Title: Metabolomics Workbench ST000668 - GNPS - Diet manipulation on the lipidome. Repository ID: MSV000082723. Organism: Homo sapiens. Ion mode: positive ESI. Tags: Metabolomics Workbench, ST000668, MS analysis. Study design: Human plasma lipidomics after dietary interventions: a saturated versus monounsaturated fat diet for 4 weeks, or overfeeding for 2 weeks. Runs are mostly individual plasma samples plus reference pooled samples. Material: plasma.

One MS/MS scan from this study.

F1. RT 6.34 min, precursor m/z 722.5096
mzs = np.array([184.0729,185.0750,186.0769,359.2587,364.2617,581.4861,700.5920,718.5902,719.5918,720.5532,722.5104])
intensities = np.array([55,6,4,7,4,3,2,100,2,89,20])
Ion formula C41H73NO7P+; adduct and structure open. A better scan would help confirm this. Some main peaks are unassigned, so the spectrum may be mixed.
